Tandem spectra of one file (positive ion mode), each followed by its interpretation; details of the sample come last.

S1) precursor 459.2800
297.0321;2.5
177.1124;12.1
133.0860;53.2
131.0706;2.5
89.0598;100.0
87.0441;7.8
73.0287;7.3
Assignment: [M+H]+ of C20H42O11; best candidate, uncertain: decaethylene glycol, OCCOCCOCCOCCOCCOCCOCCOCCOCCOCCO. Class: Organooxygen compounds. Retention 50 s.
Candidates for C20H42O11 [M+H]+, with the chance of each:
  decaethylene glycol, OCCOCCOCCOCCOCCOCCOCCOCCOCCOCCO, p=0.67
  other, p=0.33
Assigned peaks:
  177.1124 C8H17O4+
  133.0860 C6H13O3+
  89.0598 C4H9O2+
  87.0441 C4H7O2+
  73.0287 C3H5O2+

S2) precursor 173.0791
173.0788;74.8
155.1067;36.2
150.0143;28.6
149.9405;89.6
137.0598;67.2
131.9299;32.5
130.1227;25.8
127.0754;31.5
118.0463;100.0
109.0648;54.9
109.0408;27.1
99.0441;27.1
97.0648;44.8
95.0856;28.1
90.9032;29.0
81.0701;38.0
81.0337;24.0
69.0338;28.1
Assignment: Best ion formula, uncertain: C6H14NaO4+. This scan alone may not settle the call. Much of the strong signal is not assigned to this ion. Retention 59 s.

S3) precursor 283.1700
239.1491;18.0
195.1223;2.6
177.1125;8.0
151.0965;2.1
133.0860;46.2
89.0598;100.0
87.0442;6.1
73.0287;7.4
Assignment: By mass alone: 133.0860 C6H13O3+, 89.0598 C4H9O2+, 87.0442 C4H7O2+, 73.0287 C3H5O2+. Retention 53 s.

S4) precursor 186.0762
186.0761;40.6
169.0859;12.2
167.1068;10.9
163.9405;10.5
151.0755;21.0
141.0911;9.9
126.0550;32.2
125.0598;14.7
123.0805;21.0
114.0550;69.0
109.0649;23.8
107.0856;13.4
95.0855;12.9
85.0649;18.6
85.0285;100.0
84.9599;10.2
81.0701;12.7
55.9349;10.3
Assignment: Best ion formula, uncertain: C8H12NO4+. Retention 64 s.
Assigned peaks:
  186.0761 precursor
  126.0550 C6H8NO2+ (C2H4O2 lost)
  125.0598 C7H9O2+ (CH3NO2 lost)
  114.0550 C5H8NO2+ (C3H4O2 lost)
  109.0649 C7H9O+ (CH3NO3 lost)
  95.0855 C7H11+ (CHNO4 lost)
  85.0649 C5H9O+
  85.0285 C4H5O2+
  81.0701 C6H9+

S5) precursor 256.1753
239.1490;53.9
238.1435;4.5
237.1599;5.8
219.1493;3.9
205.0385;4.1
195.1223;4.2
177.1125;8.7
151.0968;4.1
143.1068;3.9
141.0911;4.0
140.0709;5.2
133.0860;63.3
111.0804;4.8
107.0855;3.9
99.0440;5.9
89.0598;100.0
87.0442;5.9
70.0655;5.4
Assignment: Likely pentaethylene glycol, OCCOCCOCCOCCOCCO (C10H22O6, [M+NH4]+). Retention 59 s.
Candidates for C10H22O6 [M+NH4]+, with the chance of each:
  pentaethylene glycol, OCCOCCOCCOCCOCCO, p=0.88
  other, p=0.12
Assigned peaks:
  239.1490 C10H23O6+ (NH3 lost)
  195.1223 C8H19O5+ (*OCCOCCOCCOCCO)
  177.1125 C8H17O4+ (*CCOCCOCCOCCO)
  151.0968 C6H15O4+ (*OCCOCCOCCO)
  133.0860 C6H13O3+ (*CCOCCOCCO)
  111.0804 C7H11O+
  99.0440 C5H7O2+
  89.0598 C4H9O2+ (*CCOCCO)
  87.0442 C4H7O2+

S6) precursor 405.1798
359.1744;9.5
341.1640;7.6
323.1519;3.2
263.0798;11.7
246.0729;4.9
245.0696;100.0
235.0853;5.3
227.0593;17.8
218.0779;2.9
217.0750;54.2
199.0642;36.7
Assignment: Candidate ion formulas, none certain: C16H29N4O6S+ (score 0.32, explains 100%). Retention 56 s.

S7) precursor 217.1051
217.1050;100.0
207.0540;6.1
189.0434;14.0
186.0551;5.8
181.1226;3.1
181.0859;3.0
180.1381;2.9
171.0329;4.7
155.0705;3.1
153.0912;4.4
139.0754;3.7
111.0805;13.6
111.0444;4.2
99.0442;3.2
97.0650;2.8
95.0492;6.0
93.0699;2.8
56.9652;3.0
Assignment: Best ion formula, uncertain: C9H14N4NaO+. This scan alone may not settle the call. Retention 49 s.

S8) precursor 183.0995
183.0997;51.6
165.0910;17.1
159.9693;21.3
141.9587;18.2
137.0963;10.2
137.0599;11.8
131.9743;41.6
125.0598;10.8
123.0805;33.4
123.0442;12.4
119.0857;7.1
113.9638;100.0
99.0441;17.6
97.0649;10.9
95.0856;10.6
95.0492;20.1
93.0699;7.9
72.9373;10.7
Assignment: Best ion formula, uncertain: C6H11N6O+. This scan alone may not settle the call. Much of the strong signal is not assigned to this ion. Retention 62 s.

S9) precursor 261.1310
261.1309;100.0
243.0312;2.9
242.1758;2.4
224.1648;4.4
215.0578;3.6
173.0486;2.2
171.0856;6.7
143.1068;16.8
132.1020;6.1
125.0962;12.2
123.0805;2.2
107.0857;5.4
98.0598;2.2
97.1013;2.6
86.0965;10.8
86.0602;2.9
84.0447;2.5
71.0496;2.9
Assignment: By mass alone: 132.1020 C6H14NO2+, 125.0962 C8H13O+, 123.0805 C8H11O+, 107.0857 C8H11+, 97.1013 C7H13+, 86.0965 C5H12N+, 86.0602 C4H8NO+, 84.0447 C4H6NO+, 71.0496 C4H7O+. Retention 52 s.

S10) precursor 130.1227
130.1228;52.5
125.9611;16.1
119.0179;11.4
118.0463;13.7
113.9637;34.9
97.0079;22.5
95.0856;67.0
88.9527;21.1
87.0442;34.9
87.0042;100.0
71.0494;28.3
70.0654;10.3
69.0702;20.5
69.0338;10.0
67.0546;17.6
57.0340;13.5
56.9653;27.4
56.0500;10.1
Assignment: Ion C7H16NO+, likely [M+H]+ of C7H15NO; structure open. Much of the strong signal is not assigned to this ion. Retention 64 s.

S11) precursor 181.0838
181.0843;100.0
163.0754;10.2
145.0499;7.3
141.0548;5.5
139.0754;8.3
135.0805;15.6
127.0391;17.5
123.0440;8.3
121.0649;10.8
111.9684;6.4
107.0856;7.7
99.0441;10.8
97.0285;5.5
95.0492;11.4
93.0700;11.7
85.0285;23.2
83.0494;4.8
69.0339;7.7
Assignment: By mass alone: 123.0440 C7H7O2+, 99.0441 C5H7O2+, 85.0285 C4H5O2+, 83.0494 C5H7O+, 69.0339 C4H5O+. Retention 63 s.

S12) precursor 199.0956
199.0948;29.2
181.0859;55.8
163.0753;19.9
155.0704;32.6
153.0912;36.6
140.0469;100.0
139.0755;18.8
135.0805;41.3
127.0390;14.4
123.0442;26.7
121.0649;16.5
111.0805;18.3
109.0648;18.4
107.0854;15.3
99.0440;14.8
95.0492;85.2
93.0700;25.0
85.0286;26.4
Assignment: The ion is C10H15O4+. This scan alone may not settle the call. Retention 61 s.
Assigned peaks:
  199.0948 precursor
  181.0859 C10H13O3+ (H2O lost)
  163.0753 C10H11O2+ (2 H2O lost)
  155.0704 C8H11O3+ (C2H4O lost)
  153.0912 C9H13O2+ (CH2O2 lost)
  140.0469 C7H8O3+•
  139.0755 C8H11O2+ (C2H4O2 lost)
  135.0805 C9H11O+ (CH2O2 + H2O lost)
  127.0390 C6H7O3+ (C4H8O lost)
  123.0442 C7H7O2+ (C3H8O2 lost)
  121.0649 C8H9O+ (C2H6O3 lost)
  111.0805 C7H11O+ (C3H4O3 lost)
  109.0648 C7H9O+ (C3H6O3 lost)
  107.0854 C8H11+ (C2H4O4 lost)
  99.0440 C5H7O2+
  95.0492 C6H7O+
  93.0700 C7H9+
  85.0286 C4H5O2+

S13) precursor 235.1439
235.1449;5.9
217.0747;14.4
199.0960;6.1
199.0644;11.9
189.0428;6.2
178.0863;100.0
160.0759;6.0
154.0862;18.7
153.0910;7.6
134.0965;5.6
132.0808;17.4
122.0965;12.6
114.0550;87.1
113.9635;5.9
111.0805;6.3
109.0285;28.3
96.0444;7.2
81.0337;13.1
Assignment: Best ion formula, uncertain: C13H19N2O2+. Retention 56 s.
Assigned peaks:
  235.1449 precursor
  178.0863 C10H12NO2+ (C3H7N lost)
  160.0759 C10H10NO+ (C3H9NO lost)
  154.0862 C8H12NO2+ (C5H7N lost)
  153.0910 C9H13O2+ (C4H6N2 lost)
  134.0965 C9H12N+
  132.0808 C9H10N+
  122.0965 C8H12N+
  114.0550 C5H8NO2+
  111.0805 C7H11O+
  109.0285 C6H5O2+
  96.0444 C5H6NO+
  81.0337 C5H5O+

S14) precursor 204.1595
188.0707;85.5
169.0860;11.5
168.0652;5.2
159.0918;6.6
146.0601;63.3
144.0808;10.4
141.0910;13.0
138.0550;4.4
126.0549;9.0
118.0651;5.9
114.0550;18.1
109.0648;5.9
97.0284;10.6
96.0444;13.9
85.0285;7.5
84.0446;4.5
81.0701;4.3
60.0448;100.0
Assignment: Best ion formula, uncertain: C10H22NO3+. Much of the strong signal is not assigned to this ion. Retention 53 s.

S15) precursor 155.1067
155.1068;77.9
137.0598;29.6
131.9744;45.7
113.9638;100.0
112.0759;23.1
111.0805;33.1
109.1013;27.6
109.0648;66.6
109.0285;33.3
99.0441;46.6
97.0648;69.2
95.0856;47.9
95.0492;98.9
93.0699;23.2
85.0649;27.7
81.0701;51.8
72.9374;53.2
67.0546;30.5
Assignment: Ion C9H15O2+, likely [M+H]+ of C9H14O2; structure open. Retention 54 s.
Assigned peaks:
  155.1068 precursor
  111.0805 C7H11O+ (C2H4O lost)
  109.1013 C8H13+ (CH2O2 lost)
  109.0648 C7H9O+ (C2H6O lost)
  99.0441 C5H7O2+ (C4H8 lost)
  97.0648 C6H9O+ (C3H6O lost)
  95.0856 C7H11+ (C2H4O2 lost)
  95.0492 C6H7O+ (C3H8O lost)
  93.0699 C7H9+ (C2H6O2 lost)
  85.0649 C5H9O+ (C4H6O lost)
  81.0701 C6H9+ (C3H6O2 lost)
  67.0546 C5H7+ (C4H8O2 lost)

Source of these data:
Source given for the study: environmental samples
Mass spectrometer: Q Exactive
Preparation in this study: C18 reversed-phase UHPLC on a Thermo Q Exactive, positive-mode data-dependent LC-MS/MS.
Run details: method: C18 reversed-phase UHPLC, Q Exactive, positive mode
Title: EMP 500 Metabolomics
Tags: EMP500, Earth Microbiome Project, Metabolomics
